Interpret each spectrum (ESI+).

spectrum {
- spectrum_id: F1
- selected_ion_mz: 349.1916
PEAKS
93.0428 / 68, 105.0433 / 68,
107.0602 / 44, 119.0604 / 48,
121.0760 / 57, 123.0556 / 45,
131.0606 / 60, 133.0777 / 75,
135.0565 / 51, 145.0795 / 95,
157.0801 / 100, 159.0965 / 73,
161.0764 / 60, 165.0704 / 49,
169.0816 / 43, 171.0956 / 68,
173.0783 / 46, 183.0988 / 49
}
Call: Small ions: 165.0704 C13H9+, 131.0606 C8H7N2+, 123.0556 C6H7N2O+, 121.0760 C7H9N2+, 119.0604 C7H7N2+, 107.0602 C6H7N2+. Retention time: 0.7 min.

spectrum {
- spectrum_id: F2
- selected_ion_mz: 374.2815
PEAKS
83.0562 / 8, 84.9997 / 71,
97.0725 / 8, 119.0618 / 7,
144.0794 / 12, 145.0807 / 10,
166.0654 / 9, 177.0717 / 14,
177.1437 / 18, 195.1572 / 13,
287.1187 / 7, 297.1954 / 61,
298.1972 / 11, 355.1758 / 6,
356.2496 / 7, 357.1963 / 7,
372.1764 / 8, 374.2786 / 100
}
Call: Small ions: 166.0654 C12H8N+. Retention time: 2.1 min.

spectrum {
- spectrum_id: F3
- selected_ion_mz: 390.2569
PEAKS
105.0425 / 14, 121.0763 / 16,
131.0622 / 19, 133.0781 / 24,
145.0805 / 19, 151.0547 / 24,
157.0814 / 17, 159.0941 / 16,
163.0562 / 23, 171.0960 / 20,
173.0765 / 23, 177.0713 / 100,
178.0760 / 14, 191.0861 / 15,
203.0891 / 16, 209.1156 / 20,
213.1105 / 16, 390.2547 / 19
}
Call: Small ions: 151.0547 C12H7+, 121.0763 C7H9N2+. Retention time: 1.5 min.

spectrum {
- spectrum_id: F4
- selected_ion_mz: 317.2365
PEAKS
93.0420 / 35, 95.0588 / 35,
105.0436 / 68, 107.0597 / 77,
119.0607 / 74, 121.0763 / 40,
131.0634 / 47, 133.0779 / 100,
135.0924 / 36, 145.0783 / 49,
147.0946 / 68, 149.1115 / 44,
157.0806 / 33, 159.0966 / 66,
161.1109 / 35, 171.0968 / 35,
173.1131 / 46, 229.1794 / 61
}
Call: Unassigned. Retention time: 7.8 min.

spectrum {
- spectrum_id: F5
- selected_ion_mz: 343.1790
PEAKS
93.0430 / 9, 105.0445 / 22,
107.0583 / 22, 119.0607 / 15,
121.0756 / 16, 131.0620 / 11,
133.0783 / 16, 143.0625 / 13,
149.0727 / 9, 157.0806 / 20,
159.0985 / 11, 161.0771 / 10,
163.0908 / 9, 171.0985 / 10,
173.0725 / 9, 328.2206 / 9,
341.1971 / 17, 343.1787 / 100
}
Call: Small ions: 121.0756 C7H9N2+, 119.0607 C7H7N2+, 105.0445 C6H5N2+. Retention time: 3.5 min.

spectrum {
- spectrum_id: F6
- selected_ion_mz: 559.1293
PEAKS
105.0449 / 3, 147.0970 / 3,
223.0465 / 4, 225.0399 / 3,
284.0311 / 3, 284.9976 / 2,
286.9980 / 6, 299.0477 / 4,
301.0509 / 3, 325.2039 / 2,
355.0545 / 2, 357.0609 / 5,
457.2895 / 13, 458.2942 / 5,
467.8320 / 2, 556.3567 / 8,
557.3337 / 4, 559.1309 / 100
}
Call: Small ions: 105.0449 C6H5N2+. Retention time: 7.8 min.

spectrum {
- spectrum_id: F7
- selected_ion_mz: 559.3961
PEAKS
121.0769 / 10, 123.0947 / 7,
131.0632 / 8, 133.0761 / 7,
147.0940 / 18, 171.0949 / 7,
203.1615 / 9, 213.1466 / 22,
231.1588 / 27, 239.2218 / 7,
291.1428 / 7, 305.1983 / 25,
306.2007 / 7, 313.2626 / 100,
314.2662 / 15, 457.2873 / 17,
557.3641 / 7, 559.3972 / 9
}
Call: No confident match or formula. Retention time: 8.5 min.

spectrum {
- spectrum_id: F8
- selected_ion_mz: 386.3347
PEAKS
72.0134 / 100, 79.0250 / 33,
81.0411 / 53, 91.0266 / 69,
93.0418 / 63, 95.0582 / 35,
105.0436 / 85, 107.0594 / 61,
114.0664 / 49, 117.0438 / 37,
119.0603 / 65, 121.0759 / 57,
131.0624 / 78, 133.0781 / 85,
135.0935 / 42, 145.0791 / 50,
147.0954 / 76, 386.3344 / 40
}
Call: Small ions: 121.0759 C7H9N2+, 119.0603 C7H7N2+, 114.0664 C4H8N3O+. Retention time: 8.4 min.

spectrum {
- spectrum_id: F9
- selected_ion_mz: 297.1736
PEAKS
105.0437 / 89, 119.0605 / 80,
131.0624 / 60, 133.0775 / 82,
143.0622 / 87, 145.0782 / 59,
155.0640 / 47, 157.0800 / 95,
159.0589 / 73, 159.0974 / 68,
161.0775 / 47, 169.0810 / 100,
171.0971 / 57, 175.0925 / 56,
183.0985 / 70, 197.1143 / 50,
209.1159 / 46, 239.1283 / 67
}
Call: Small ions: 119.0605 C7H7N2+. Retention time: 3.5 min.

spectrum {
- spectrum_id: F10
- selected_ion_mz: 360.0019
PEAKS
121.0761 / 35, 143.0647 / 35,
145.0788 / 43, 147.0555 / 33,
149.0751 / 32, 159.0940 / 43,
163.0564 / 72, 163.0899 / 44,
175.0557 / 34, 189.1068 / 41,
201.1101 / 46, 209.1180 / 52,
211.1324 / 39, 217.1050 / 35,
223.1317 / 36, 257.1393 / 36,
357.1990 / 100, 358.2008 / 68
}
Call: Small ions: 121.0761 C7H9N2+. Retention time: 1.2 min.

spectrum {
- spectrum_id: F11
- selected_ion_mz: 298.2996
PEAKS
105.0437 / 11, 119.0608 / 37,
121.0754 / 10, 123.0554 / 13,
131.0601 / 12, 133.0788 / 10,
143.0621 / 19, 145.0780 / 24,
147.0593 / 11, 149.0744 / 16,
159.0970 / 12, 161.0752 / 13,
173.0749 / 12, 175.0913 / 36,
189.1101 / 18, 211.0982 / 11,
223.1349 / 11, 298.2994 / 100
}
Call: Not annotated. Retention time: 8.5 min.

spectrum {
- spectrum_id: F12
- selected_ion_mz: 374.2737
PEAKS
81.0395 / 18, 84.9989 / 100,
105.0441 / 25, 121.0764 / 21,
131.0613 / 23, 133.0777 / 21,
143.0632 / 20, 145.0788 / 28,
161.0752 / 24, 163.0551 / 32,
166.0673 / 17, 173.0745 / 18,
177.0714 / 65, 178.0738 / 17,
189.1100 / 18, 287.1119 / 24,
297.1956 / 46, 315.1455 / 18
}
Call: Small ions: 121.0764 C7H9N2+. Retention time: 2.1 min.

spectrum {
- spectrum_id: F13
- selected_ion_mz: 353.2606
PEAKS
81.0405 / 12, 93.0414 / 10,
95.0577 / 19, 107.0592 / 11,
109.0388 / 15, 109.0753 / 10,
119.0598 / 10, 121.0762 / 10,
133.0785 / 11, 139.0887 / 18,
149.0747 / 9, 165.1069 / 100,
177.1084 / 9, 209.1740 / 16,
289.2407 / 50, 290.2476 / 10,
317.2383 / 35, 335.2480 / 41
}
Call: Losses from the precursor: 2 H2O to 317.2383. Small ions: 121.0762 C7H9N2+, 119.0598 C7H7N2+. Retention time: 5.9 min.

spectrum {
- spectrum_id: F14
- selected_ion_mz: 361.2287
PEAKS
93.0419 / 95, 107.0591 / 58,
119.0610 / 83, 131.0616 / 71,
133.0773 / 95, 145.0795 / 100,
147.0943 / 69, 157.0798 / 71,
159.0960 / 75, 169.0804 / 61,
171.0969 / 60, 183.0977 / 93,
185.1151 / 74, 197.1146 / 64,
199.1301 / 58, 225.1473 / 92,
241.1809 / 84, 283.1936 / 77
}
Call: Small ions: 119.0610 C7H7N2+. Retention time: 5.0 min.

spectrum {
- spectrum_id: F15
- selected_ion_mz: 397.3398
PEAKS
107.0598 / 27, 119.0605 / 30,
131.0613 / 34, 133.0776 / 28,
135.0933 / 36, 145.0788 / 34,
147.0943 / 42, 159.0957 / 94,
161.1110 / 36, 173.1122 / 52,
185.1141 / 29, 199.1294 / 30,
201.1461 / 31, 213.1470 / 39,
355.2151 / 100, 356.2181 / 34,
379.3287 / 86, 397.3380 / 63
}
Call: Losses from the precursor: H2O to 379.3287. Small ions: 119.0605 C7H7N2+, 107.0598 C6H7N2+. Retention time: 6.2 min.

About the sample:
Source: Sarcophyton glaucum
Mass spectrometer: maXis
Study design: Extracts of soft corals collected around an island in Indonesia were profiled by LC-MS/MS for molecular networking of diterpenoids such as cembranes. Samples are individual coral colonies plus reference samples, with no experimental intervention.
Setting: marine, 5-30 m depth
Material: soft coral, dried
Extract: dichloromethane-methanol (1:1)
Method: C18 reverse phase, ESI positive, maXis
Title: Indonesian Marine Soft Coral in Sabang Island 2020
